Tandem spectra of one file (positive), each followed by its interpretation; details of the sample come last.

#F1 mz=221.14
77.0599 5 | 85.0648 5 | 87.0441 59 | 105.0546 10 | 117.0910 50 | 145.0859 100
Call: Low-mass fragments fit 145.0859 C7H13O3+, 117.0910 C6H13O2+, 105.0546 C4H9O3+, 87.0441 C4H7O2+, 85.0648 C5H9O+. RT 4.5 min.

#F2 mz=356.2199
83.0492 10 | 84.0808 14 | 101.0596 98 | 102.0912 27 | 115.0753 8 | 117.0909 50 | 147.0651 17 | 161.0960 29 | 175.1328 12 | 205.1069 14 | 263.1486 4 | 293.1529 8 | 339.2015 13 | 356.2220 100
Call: Low-mass fragments fit 117.0909 C6H13O2+, 115.0753 C6H11O2+, 102.0912 C5H12NO+, 101.0596 C5H9O2+, 84.0808 C5H10N+, 83.0492 C5H7O+. RT 4.8 min.

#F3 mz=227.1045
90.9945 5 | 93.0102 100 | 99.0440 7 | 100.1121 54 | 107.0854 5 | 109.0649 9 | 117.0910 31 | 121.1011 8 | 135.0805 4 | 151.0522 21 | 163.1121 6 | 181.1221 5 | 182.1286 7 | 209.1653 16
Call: Low-mass fragments fit 163.1121 C11H15O+, 121.1011 C9H13+, 117.0910 C6H13O2+, 109.0649 C7H9O+, 107.0854 C8H11+, 100.1121 C6H14N+, 99.0440 C5H7O2+. RT 4.3 min.

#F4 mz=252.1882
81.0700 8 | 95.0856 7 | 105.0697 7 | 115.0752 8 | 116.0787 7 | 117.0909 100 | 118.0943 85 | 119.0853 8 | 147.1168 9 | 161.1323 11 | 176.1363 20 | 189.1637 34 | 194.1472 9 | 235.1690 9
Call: Tentative composition C12H27O5+. The selected precursor is its M+1 isotope peak. RT 4.5 min.

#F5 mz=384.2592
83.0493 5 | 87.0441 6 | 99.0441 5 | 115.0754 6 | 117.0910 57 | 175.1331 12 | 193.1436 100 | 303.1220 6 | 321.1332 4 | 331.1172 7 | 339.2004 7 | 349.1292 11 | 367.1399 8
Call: Low-mass fragments fit 117.0910 C6H13O2+, 115.0754 C6H11O2+, 99.0441 C5H7O2+, 87.0441 C4H7O2+, 83.0493 C5H7O+. RT 4.2 min.

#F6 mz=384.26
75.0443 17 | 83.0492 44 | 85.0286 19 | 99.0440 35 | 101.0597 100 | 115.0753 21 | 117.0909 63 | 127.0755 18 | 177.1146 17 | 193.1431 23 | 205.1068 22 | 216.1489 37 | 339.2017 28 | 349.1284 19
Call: Low-mass fragments fit 127.0755 C7H11O2+, 117.0909 C6H13O2+, 115.0753 C6H11O2+, 101.0597 C5H9O2+, 99.0440 C5H7O2+, 85.0286 C4H5O2+, 83.0492 C5H7O+, 75.0443 C3H7O2+. RT 4.8 min.

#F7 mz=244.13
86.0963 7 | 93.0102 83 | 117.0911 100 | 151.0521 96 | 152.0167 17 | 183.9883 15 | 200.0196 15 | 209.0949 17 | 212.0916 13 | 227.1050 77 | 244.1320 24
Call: Low-mass fragments fit 117.0911 C6H13O2+, 86.0963 C5H12N+. RT 4.3 min.

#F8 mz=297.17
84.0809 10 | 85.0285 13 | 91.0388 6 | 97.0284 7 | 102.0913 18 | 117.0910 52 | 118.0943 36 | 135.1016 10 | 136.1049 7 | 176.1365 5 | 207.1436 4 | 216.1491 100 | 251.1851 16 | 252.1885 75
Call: Low-mass fragments fit 135.1016 C6H15O3+, 117.0910 C6H13O2+, 102.0913 C5H12NO+, 97.0284 C5H5O2+, 91.0388 C3H7O3+, 85.0285 C4H5O2+, 84.0809 C5H10N+. RT 4.5 min.

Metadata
Source given for the study: environmental samples
Instrument: Q Exactive
Preparation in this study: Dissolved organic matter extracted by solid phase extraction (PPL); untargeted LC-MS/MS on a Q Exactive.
Extract: solid phase extraction PPL
Setting: coral reef incubation experiment
Material: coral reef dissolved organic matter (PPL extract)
Dataset: Coral reef DOM - REACTOME Hawaii 2017
Tags: Coral, Incubation, Marine DOM
Accession: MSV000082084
